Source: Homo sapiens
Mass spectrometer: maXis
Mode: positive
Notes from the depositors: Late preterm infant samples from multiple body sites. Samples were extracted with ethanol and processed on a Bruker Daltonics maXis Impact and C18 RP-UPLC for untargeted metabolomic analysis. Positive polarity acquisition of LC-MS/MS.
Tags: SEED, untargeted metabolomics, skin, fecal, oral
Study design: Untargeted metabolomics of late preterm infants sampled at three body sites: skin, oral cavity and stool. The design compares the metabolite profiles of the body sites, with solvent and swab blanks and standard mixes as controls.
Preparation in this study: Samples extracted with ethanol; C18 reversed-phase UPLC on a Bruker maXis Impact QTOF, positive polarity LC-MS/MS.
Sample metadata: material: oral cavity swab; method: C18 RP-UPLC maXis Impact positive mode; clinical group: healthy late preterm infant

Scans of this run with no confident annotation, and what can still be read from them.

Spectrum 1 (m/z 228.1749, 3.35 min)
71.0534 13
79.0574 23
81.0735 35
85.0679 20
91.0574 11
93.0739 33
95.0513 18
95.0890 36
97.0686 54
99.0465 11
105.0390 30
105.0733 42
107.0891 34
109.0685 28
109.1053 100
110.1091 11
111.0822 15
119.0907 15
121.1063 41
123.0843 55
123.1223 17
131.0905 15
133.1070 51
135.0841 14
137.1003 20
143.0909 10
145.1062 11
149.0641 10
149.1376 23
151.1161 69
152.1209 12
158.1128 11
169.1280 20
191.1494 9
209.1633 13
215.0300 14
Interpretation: Low-mass fragments fit 111.0822 C7H11O+.

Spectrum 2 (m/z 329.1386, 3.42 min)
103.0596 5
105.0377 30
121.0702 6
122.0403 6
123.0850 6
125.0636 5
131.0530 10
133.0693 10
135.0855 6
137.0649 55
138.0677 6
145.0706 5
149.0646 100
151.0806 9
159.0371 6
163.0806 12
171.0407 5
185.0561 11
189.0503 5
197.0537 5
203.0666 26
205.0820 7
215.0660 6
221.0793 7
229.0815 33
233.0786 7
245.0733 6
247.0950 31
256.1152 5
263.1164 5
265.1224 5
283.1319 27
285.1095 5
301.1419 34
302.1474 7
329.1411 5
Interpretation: Tentative composition C19H21O5+. A better scan would help confirm this. Much of the strong signal is not assigned to this ion.

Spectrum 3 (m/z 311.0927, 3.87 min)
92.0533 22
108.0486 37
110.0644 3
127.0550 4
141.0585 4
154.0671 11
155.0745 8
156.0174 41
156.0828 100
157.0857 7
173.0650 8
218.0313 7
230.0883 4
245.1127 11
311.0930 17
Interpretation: Unknown.

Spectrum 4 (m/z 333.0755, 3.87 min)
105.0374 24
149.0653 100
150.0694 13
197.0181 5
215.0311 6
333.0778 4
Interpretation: Ranked ion formulas (unconfirmed): C12H17N2O7S+ (86% of fragment height).

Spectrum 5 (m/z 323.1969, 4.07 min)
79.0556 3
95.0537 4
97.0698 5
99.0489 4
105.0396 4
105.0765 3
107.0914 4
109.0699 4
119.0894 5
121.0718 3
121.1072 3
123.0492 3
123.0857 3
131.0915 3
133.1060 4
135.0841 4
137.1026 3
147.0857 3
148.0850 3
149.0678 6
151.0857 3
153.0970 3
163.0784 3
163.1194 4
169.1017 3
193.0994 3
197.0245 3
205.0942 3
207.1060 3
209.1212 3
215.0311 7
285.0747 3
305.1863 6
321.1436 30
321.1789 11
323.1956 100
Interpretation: Losses from the precursor: H2O to 305.1863. Low-mass fragments fit 79.0556 C6H7+.

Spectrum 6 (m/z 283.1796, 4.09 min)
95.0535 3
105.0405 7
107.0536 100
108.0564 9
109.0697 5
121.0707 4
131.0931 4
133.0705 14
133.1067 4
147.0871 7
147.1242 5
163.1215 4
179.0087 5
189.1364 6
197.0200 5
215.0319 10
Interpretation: Low-mass fragments fit 147.1242 C5H15N4O+. Ranked ion formulas (unconfirmed): C10H27N4O3S+ (72% of fragment height).

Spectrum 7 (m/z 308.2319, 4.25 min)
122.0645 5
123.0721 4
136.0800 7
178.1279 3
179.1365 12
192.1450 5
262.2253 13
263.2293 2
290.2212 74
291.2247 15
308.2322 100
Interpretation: Losses from the precursor: H2O to 290.2212, CH2O2 to 262.2253. Ranked ion formulas (unconfirmed): C17H30N3O2+ (28% of fragment height).

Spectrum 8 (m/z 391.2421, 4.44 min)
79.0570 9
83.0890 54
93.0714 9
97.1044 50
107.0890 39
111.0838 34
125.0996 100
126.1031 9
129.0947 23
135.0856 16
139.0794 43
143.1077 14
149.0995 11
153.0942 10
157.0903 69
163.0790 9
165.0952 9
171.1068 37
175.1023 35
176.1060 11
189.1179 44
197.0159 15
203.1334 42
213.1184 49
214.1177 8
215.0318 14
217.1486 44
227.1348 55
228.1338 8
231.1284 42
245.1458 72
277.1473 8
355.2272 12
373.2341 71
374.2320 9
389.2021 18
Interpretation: Losses from the precursor: H2O to 373.2341. Low-mass fragments fit 93.0714 C7H9+.
